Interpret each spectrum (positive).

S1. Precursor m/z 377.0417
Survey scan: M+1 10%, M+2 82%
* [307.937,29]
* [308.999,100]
Reads as inorganic or metal-containing ion. A better scan would help confirm this. tR 10.9 min. Energy setting: 35.

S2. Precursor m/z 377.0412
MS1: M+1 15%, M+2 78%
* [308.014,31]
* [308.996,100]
Reads as inorganic or metal-containing ion. A better scan would help confirm this. tR 11.0 min. Energy setting: 35.

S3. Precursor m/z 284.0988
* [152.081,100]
Tentative composition C10H14N5O5+. A better scan would help confirm this. tR 11.5 min. Energy setting: 35.
Annotated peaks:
- 152.081 C7H10N3O+
Ranked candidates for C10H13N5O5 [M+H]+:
- Guanosine, Nc1nc2c(ncn2C2OC(CO)C(O)C2O)c(=O)[nH]1: 21%
- Crotonoside, Nc1nc(O)nc2c1ncn2C1OC(CO)C(O)C1O: 3%
- something else: 76%

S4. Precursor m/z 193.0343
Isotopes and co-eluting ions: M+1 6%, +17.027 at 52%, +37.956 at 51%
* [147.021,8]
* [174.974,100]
Composition C6H9O7+; not identified further. A better scan would help confirm this. Much of the strong signal is not assigned to this ion. tR 10.1 min. Energy setting: 35.

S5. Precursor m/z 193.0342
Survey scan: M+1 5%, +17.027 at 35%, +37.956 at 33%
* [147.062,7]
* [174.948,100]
Reads as inorganic or metal-containing ion. A better scan would help confirm this. tR 10.2 min. Energy setting: 35.

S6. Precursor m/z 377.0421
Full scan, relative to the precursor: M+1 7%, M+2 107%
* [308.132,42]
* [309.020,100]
Reads as inorganic or metal-containing ion. A better scan would help confirm this. tR 11.2 min. Energy setting: 35.

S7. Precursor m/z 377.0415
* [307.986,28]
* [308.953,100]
Reads as inorganic or metal-containing ion. A better scan would help confirm this. tR 10.9 min. Energy setting: 35.

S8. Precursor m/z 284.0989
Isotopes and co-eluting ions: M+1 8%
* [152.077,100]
Tentative composition C10H14N5O5+. A better scan would help confirm this. tR 11.5 min. Energy setting: 35.
Ranked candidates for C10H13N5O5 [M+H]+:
- Guanosine, Nc1nc2c(ncn2C2OC(CO)C(O)C2O)c(=O)[nH]1: 21%
- Crotonoside, Nc1nc(O)nc2c1ncn2C1OC(CO)C(O)C1O: 3%
- something else: 76%

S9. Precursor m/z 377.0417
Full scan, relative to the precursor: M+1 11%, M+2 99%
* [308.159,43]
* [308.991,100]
Reads as inorganic or metal-containing ion. A better scan would help confirm this. tR 10.9 min. Energy setting: 35.

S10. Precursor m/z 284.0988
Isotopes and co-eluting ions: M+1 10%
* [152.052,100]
Composition C10H14N5O5+; not identified further. A better scan would help confirm this. Much of the strong signal is not assigned to this ion. tR 10.7 min. Energy setting: 35.

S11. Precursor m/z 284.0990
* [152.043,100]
Tentative composition C10H14N5O5+. A better scan would help confirm this. tR 11.6 min. Energy setting: 35.
Ranked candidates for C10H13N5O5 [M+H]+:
- Guanosine, Nc1nc2c(ncn2C2OC(CO)C(O)C2O)c(=O)[nH]1: 21%
- Crotonoside, Nc1nc(O)nc2c1ncn2C1OC(CO)C(O)C1O: 3%
- something else: 76%

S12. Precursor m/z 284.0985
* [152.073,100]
Tentative composition C10H14N5O5+. A better scan would help confirm this. Much of the strong signal is not assigned to this ion. tR 11.5 min. Energy setting: 35.

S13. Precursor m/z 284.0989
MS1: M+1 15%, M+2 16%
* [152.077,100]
Tentative composition C10H14N5O5+. A better scan would help confirm this. tR 11.6 min. Energy setting: 35.
Ranked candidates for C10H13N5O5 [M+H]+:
- Guanosine, Nc1nc2c(ncn2C2OC(CO)C(O)C2O)c(=O)[nH]1: 21%
- Crotonoside, Nc1nc(O)nc2c1ncn2C1OC(CO)C(O)C1O: 3%
- something else: 76%

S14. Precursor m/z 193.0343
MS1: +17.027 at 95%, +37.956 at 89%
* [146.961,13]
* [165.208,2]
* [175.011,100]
Composition C6H9O7+; not identified further. A better scan would help confirm this. Much of the strong signal is not assigned to this ion. tR 10.1 min. Energy setting: 35.

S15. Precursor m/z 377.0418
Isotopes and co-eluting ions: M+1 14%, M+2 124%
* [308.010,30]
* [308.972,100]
Reads as inorganic or metal-containing ion. A better scan would help confirm this. tR 11.0 min. Energy setting: 35.

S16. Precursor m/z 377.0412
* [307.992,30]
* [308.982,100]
Reads as inorganic or metal-containing ion. A better scan would help confirm this. tR 10.8 min. Energy setting: 35.

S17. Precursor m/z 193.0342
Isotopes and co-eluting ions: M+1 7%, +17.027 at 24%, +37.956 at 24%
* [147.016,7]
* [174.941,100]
Composition C6H9O7+; not identified further. A better scan would help confirm this. Much of the strong signal is not assigned to this ion. tR 10.2 min. Energy setting: 35.

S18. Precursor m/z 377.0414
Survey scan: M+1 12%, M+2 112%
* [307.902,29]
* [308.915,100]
Reads as inorganic or metal-containing ion. A better scan would help confirm this. tR 11.0 min. Energy setting: 35.

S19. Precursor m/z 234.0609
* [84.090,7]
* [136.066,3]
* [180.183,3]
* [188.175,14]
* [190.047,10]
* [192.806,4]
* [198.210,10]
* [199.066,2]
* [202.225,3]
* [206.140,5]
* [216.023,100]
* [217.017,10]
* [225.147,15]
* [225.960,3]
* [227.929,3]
Tentative composition C8H12NO7+. Another ion of the same compound would help confirm this. Much of the strong signal is not assigned to this ion. tR 10.0 min. Energy setting: 35.

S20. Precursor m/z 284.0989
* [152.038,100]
Tentative composition C10H14N5O5+. A better scan would help confirm this. tR 11.4 min. Energy setting: 35.

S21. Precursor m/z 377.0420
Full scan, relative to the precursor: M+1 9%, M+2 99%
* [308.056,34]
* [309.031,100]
Reads as inorganic or metal-containing ion. A better scan would help confirm this. tR 11.0 min. Energy setting: 35.

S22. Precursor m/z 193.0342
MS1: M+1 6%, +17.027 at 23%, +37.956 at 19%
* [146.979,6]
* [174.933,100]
Tentative composition C6H9O7+. A better scan would help confirm this. Much of the strong signal is not assigned to this ion. tR 10.2 min. Energy setting: 35.

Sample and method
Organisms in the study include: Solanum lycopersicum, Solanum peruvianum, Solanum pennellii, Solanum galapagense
Acquired on: LTQ-FT (Thermo Fisher Scientific)
Sample: tissue: fruit; organism: Solanum pennellii; cultivar: LA0716
Project: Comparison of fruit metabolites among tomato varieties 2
